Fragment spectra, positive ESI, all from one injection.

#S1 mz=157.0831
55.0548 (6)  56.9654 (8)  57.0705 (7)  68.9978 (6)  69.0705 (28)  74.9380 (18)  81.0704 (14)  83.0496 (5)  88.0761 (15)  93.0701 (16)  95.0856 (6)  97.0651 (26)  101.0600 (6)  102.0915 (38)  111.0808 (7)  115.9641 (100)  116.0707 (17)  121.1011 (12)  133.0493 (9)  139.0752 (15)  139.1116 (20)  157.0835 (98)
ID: Tentative composition C6H14NaO3+. This ion alone may not settle the call. Much of the strong signal is not assigned to this ion. Eluted at 541 s.

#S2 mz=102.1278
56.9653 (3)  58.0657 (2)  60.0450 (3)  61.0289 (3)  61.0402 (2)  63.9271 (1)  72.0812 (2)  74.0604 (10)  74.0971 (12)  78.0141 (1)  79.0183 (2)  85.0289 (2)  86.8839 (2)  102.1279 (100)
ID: Ion formula C6H16N+; adduct and structure open. This scan alone may not settle the call. Eluted at 547 s.

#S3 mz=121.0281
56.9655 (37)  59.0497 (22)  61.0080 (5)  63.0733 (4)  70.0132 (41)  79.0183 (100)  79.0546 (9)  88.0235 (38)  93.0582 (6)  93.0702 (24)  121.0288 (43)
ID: Tentative composition C7H5O2+. This scan alone may not settle the call. Much of the strong signal is not assigned to this ion. Eluted at 540 s.

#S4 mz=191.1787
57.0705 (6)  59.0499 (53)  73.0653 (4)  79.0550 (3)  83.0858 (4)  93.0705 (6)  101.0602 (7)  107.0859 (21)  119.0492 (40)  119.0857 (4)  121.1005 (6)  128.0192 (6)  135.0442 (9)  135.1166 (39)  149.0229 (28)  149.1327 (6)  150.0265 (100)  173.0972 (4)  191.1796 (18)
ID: Tentative composition C14H23+. This scan alone may not settle the call. Much of the strong signal is not assigned to this ion. Eluted at 545 s.

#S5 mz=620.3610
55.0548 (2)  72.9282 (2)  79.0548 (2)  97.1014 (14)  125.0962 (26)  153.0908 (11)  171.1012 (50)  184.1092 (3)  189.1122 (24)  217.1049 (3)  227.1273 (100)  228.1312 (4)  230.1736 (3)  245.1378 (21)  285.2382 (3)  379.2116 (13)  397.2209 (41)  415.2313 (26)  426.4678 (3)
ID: Tentative composition C30H54NO12+. Eluted at 544 s.
Peak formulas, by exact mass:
- 415.2313 C21H35O8+
- 397.2209 C21H33O7+
- 245.1378 C12H21O5+
- 227.1273 C12H19O4+
- 189.1122 C9H17O4+
- 171.1012 C9H15O3+
- 153.0908 C9H13O2+
- 125.0962 C8H13O+
- 97.1014 C7H13+

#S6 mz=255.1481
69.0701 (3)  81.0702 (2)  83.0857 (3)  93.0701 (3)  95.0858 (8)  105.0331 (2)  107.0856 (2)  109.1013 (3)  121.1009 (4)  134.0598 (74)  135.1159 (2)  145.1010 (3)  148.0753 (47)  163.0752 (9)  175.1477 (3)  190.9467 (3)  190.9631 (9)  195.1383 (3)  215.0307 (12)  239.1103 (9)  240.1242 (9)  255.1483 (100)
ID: Tentative composition C16H19N2O+. Confidence 0.69. Eluted at 542 s.
Peak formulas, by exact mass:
- 255.1483 C16H19N2O+ precursor
- 148.0753 C9H10NO+
- 134.0598 C8H8NO+
- 121.1009 C9H13+
- 109.1013 C8H13+
- 95.0858 C7H11+
- 93.0701 C7H9+
Structure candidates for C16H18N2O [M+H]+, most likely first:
- N,N-dimethyl-4-[4-(methylamino)benzoyl]aniline, CNc1ccc(C(=O)c2ccc(N(C)C)cc2)cc1, p=48%
- something else, p=52%

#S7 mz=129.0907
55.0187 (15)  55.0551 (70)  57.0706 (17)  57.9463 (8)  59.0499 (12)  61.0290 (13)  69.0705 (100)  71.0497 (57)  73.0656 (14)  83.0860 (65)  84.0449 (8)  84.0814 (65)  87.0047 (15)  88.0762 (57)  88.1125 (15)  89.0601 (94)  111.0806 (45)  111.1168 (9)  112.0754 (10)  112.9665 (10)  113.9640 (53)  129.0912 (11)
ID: Neutral losses: H2O to 111.0806, CH2O2 to 83.0860, C2H4O2 to 69.0705, C5H8 to 61.0290. Fragments with one fitting formula: 111.0806 C7H11O+, 89.0601 C4H9O2+, 88.0762 C4H10NO+, 84.0814 C5H10N+, 84.0449 C4H6NO+, 83.0860 C6H11+, 73.0656 C4H9O+, 71.0497 C4H7O+, 69.0705 C5H9+, 61.0290 C2H5O2+, 59.0499 C3H7O+, 57.0706 C4H9+, 55.0551 C4H7+, 55.0187 C3H3O+. Commonly read as 89.0601 (polyethylene glycol unit), 84.0814 (lysine or pipecolate immonium), though other structures fit. No formula scored well. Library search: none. Eluted at 538 s.

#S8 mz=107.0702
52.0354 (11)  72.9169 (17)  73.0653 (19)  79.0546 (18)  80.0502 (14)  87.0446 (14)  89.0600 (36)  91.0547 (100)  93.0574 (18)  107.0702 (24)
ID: Ion formula C4H11O3+; adduct and structure open. This scan alone may not settle the call. Much of the strong signal is not assigned to this ion. Eluted at 541 s.

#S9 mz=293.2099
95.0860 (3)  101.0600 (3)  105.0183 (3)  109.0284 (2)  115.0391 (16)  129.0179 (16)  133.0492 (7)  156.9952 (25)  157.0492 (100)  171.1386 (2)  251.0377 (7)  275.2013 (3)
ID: Ion formula C18H29O3+; adduct and structure open. This scan alone may not settle the call. Much of the strong signal is not assigned to this ion. Eluted at 538 s.

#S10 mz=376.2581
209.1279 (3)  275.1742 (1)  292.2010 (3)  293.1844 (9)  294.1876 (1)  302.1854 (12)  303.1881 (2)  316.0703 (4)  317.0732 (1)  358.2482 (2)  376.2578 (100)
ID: [M+H]+ of C21H33N3O3; best candidate, uncertain: CC(C)(C)C(=O)Nc1cc(NC(=O)C(C)(C)C)cc(NC(=O)C(C)(C)C)c1. Confidence 0.53. Eluted at 542 s.
Peak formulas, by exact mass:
- 376.2578 C21H34N3O3+ precursor
- 358.2482 C21H32N3O2+ loss of H2O
- 302.1854 C17H24N3O2+ loss of C4H10O
- 293.1844 C16H25N2O3+ loss of C5H9N
- 292.2010 C16H26N3O2+ loss of C5H8O
- 275.1742 C16H23N2O2+
- 209.1279 C11H17N2O2+
Structure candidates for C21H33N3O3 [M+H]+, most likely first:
- CC(C)(C)C(=O)Nc1cc(NC(=O)C(C)(C)C)cc(NC(=O)C(C)(C)C)c1, p=53%
- CC(C)CC(=O)Nc1cc(NC(=O)C(C)(C)C)cc(NC(=O)C(C)(C)C)c1, p=4%
- something else, p=43%

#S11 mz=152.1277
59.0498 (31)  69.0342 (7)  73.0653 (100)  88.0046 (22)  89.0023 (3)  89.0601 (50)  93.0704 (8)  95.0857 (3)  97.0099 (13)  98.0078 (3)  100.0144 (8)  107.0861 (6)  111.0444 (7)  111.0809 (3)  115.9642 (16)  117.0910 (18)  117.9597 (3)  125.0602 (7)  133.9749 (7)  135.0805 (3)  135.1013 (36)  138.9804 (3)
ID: [M+NH4]+ of C6H14O3; best candidate, uncertain: 2-(2-Ethoxyethoxy)ethanol, CCOCCOCCO. Class: Organooxygen compounds. This scan alone may not settle the call. Confidence 0.61. Eluted at 537 s.
Peak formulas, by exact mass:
- 135.1013 C6H15O3+ loss of NH3
- 117.0910 C6H13O2+ loss of H2O + NH3
- 89.0601 C4H9O2+ loss of C2H9NO
- 73.0653 C4H9O+ loss of C2H9NO2
- 69.0342 C4H5O+ loss of C2H13NO2
- 59.0498 C3H7O+ loss of C3H11NO2
Structure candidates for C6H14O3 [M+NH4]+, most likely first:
- 2-(2-Ethoxyethoxy)ethanol, CCOCCOCCO, p=61%
- something else, p=39%

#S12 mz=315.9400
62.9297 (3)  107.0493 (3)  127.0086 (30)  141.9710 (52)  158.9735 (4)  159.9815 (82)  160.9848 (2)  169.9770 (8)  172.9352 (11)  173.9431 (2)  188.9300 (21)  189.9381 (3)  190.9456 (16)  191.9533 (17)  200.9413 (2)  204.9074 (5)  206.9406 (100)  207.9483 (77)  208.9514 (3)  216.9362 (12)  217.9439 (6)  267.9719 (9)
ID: Reads as inorganic or metal-containing ion. Confidence 0.80. Eluted at 539 s.

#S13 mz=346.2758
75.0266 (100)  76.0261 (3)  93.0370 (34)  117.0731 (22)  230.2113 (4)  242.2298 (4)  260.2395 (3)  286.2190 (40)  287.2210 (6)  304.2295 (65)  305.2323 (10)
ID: Neutral losses: C3H6 to 304.2295. Candidate ion formulas, none certain: C19H40NO2S+, score 0.11. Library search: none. Eluted at 543 s.

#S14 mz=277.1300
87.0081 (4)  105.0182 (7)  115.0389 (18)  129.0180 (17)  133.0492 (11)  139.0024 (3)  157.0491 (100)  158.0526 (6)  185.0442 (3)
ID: Fragments with one fitting formula: 115.0389 C5H7O3+, 105.0182 C3H5O4+. No formula scored well. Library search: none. Eluted at 549 s.

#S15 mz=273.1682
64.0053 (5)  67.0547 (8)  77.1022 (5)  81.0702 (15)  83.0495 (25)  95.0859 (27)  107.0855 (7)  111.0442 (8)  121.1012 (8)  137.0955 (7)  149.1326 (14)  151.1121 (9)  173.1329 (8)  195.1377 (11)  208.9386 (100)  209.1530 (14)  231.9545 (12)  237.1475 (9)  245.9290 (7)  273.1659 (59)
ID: Neutral losses: CH2O2 + H2O to 209.1530. Fragments with one fitting formula: 173.1329 C13H17+, 151.1121 C10H15O+, 149.1326 C11H17+, 121.1012 C9H13+, 111.0442 C6H7O2+, 107.0855 C8H11+, 95.0859 C7H11+, 83.0495 C5H7O+, 81.0702 C6H9+, 67.0547 C5H7+. No formula scored well. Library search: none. Eluted at 537 s.

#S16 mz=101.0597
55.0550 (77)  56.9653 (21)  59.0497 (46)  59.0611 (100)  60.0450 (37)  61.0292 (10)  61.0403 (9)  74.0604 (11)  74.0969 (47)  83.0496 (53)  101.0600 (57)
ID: Ion formula C5H9O2+; adduct and structure open. Eluted at 543 s.

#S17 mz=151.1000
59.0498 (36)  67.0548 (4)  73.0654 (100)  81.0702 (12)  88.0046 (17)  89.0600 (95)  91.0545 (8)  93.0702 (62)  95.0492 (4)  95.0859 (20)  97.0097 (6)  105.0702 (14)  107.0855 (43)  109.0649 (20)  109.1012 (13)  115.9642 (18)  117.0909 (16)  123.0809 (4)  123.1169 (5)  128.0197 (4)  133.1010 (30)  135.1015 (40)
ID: Fragments with one fitting formula: 109.1012 C8H13+, 109.0649 C7H9O+, 107.0855 C8H11+, 105.0702 C8H9+, 95.0859 C7H11+, 93.0702 C7H9+, 91.0545 C7H7+, 81.0702 C6H9+. No formula scored well. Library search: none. Eluted at 547 s.

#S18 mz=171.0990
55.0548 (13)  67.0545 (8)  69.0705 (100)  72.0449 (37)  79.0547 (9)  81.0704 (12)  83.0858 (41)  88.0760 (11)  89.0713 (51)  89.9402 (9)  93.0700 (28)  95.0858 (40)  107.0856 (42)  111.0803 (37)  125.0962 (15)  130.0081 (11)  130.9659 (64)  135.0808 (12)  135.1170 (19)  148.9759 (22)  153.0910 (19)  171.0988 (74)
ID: No formula scored well. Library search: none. Eluted at 549 s.

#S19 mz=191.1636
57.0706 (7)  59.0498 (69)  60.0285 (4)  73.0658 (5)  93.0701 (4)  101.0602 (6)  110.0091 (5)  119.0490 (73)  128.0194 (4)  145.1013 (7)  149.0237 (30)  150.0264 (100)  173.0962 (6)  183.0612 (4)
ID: Tentative composition C10H23O3+. Much of the strong signal is not assigned to this ion. Eluted at 538 s.

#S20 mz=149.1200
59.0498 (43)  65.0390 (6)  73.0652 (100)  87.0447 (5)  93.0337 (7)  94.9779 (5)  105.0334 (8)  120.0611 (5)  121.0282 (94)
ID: No formula scored well. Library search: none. Eluted at 547 s.

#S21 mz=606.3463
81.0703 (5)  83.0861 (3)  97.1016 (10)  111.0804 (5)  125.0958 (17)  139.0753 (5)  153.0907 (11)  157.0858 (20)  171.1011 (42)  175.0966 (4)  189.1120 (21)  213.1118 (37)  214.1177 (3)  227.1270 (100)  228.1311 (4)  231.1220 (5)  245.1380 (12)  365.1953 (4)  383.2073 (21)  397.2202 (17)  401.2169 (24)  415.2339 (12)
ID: Tentative composition C29H52NO12+. Eluted at 537 s.
Peak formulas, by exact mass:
- 415.2339 C21H35O8+
- 401.2169 C20H33O8+
- 397.2202 C21H33O7+
- 383.2073 C20H31O7+
- 245.1380 C12H21O5+
- 231.1220 C11H19O5+
- 227.1270 C12H19O4+
- 213.1118 C11H17O4+
- 189.1120 C9H17O4+
- 175.0966 C8H15O4+
- 171.1011 C9H15O3+
- 157.0858 C8H13O3+
- 153.0907 C9H13O2+
- 139.0753 C8H11O2+
- 125.0958 C8H13O+
- 111.0804 C7H11O+
- 97.1016 C7H13+
- 81.0703 C6H9+

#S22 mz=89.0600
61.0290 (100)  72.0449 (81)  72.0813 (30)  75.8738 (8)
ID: Tentative composition C4H9O2+. May be an in-source fragment. Much of the strong signal is not assigned to this ion. Eluted at 540 s.

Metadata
Organisms in the study include: Bacteria, Fungi
MS platform: Q Exactive Plus
Material: building material coupon swab
Setting: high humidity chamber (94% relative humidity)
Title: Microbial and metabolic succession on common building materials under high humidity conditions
